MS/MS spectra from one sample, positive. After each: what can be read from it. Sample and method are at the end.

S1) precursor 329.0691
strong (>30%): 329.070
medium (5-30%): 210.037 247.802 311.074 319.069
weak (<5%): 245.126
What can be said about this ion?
Tentative composition C13H14N4NaO3S+. This ion alone may not settle the call. Observed at 2.4 min.

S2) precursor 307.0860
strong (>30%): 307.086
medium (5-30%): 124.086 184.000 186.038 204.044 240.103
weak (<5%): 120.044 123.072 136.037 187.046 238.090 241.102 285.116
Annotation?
C13H15N4O3S+; most likely C13H14N4O3S as [M+H]+. No structure assigned. Observed at 2.4 min.
Peaks:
120.044 C7H6NO+
124.086 C6H10N3+
186.038 C11H8NS+
204.044 C6H10N3O3S+
307.086 precursor
Candidates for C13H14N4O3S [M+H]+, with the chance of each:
17% formylsulfamethin, Cc1cc(NS(=O)(=O)c2ccc(NC=O)cc2)nc(C)n1
7% C=Nc1ccc(S(=O)(=O)Nc2nc(C)cc(C)n2)cc1O (in silico)
3% C=Nc1ccc(S(=O)(=O)Nc2nc(C)cc(C)n2)c(O)c1 (in silico)
73% other

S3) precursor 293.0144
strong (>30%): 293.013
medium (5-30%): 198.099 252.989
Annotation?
Ion formula C9H10N4NaO2S2+; adduct and structure open. This ion alone may not settle the call. Observed at 2.5 min.

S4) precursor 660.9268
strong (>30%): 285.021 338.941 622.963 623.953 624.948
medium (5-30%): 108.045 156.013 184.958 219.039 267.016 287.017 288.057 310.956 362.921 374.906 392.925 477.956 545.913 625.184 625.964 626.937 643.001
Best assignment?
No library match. Formula: undetermined. Losses from the precursor: H2S to 626.937, HCl to 624.948. Observed at 2.8 min.

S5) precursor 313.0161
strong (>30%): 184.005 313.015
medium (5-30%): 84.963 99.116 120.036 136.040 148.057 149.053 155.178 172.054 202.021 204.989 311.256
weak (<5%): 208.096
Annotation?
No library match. Formula: undetermined. Observed at 2.8 min.

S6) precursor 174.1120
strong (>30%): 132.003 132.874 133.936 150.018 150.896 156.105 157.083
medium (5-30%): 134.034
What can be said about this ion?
Tentative composition C8H16NO3+. Some main peaks are unassigned, so the spectrum may be mixed. Observed at 3.8 min.

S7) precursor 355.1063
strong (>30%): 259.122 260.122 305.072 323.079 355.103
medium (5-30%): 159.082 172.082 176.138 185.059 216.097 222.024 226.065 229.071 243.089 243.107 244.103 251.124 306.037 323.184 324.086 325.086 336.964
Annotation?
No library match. Candidate ion formulas, none certain: C14H19N4O5S+ 0.13. Losses from the precursor: CH4O to 323.079. Observed at 3.9 min.

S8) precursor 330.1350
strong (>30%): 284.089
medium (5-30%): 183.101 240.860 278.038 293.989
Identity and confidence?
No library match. Candidate ion formulas, none certain: C18H20NO5+ 0.20. Observed at 4.0 min.

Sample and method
Instrument: maXis
Preparation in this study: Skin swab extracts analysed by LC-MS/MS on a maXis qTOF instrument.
Run type: pooled QC
Project: skin swabs
